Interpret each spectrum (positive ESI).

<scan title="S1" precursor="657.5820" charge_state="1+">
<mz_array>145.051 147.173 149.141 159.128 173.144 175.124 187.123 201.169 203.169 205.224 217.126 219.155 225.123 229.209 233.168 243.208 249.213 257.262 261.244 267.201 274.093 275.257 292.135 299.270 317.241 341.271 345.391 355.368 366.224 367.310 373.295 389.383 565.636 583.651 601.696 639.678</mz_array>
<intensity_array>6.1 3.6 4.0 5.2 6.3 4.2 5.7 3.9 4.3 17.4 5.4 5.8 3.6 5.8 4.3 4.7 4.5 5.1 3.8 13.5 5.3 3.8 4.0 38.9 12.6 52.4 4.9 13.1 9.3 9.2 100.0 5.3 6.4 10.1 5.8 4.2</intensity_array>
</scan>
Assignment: Ion formula C43H77O4+; adduct and structure open. This scan alone may not settle the call. Eluted at 3160 s.

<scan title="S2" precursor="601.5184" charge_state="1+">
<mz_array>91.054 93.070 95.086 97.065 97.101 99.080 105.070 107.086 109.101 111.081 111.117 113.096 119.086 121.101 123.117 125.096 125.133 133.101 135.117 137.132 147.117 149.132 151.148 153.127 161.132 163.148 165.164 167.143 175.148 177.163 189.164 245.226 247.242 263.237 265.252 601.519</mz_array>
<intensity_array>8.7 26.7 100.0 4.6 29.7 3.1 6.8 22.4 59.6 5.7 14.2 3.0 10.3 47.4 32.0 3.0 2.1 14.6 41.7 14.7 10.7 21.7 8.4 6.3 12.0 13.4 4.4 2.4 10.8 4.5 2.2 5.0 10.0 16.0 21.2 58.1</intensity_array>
<annotation>"C7H7+" "C7H9+" "C7H11+" "C6H9O+" "C7H13+" "" "C8H9+" "C8H11+" "C8H13+" "C7H11O+" "C8H15+" "" "C9H11+" "C9H13+" "C9H15+" "" "" "C10H13+" "C10H15+" "C10H17+" "C11H15+" "C11H17+" "C11H19+" "C10H17O+" "C12H17+" "C12H19+" "C12H21+" "" "C13H19+" "C13H21+" "" "C18H29+" "C18H31+" "C18H31O+" "C18H33O+" "C39H69O4+ (precursor)"</annotation>
</scan>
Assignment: Ion C39H69O4+, likely [M+H-H2O]+ of C39H70O5; structure open. Estimated probability 0.84. Eluted at 3145 s.

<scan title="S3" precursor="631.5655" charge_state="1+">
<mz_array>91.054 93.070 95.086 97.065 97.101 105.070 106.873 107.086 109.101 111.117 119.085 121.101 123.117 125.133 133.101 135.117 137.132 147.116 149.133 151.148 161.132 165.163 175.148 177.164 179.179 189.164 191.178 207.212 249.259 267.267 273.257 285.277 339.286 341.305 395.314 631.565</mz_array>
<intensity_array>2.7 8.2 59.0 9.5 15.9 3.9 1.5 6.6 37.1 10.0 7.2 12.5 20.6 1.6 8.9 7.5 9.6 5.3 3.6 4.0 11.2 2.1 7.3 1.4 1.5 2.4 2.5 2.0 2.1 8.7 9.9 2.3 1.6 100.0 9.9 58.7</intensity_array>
<annotation>"" "C7H9+" "C7H11+" "C6H9O+" "C7H13+" "" "" "C8H11+" "C8H13+" "C8H15+" "C9H11+" "C9H13+" "C9H15+" "" "C10H13+" "C10H15+" "C10H17+" "C11H15+" "" "" "C12H17+" "" "C13H19+" "" "" "" "" "" "" "C18H35O+" "C20H33+" "" "" "C21H41O3+" "C24H43O4+" "C41H75O4+ (precursor)"</annotation>
</scan>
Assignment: Ion C41H75O4+, likely [M+H-H2O]+ of C41H76O5; structure open. Estimated probability 0.91. Eluted at 3119 s.

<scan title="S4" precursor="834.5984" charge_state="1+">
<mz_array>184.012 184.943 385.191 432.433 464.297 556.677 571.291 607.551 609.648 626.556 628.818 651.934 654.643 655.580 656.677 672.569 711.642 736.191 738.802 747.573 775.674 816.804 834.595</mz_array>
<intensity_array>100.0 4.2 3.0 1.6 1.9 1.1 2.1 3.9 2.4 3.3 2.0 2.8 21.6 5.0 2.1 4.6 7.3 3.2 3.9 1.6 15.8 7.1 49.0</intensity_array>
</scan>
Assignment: Ion formula probably C48H85NO8P+. This scan alone may not settle the call. Eluted at 3183 s.

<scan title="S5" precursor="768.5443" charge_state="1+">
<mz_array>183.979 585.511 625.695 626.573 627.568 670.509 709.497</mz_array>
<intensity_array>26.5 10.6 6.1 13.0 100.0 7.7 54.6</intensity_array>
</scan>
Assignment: Likely the lipid PE 38:5 (C43H76NO8P, [M+H]+). The selected precursor is its M+2 isotope peak. Estimated probability 0.83. Eluted at 3141 s.

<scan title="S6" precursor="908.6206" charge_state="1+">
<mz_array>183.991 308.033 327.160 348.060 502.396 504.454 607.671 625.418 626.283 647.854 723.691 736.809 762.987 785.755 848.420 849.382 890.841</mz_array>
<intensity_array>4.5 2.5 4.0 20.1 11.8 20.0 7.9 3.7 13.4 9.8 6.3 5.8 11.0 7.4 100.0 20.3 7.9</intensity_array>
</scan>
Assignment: Ion formula probably C47H91NO13P+. This ion alone may not settle the call. Some main peaks are unassigned, so the spectrum may be mixed. Eluted at 3120 s.

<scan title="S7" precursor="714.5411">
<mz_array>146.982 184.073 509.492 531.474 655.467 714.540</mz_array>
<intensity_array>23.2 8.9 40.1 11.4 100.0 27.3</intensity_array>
<annotation>"C2H5NaO4P+" "" "C33H65O3+" "C33H64NaO3+" "C35H69NaO7P+" "C38H78NNaO7P+ (precursor)"</annotation>
</scan>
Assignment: Likely the lipid PC O-30:0 (C38H78NO7P, [M+Na]+). Estimated probability 0.89. Eluted at 3164 s.

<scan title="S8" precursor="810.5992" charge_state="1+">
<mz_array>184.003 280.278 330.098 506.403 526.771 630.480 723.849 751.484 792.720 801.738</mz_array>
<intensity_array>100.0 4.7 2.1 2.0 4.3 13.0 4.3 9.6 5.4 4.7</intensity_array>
<annotation>"" "" "" "" "" "C39H67O4P+•" "" "" "" ""</annotation>
</scan>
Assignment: Likely the lipid PC 38:4 (C46H84NO8P, [M+H]+). Estimated probability 0.72. Eluted at 3160 s.

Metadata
Sample origin: Homo sapiens
Mass spectrometer: LTQ Orbitrap Velos
Strain: Calu-3
Extract: MPLEx chloroform/methanol, organic phase (lipids)
Treatment: mock infection
Material: cultured lung cells, lipid extract
Method: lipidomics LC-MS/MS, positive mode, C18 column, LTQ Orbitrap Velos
Time: 36 h
Data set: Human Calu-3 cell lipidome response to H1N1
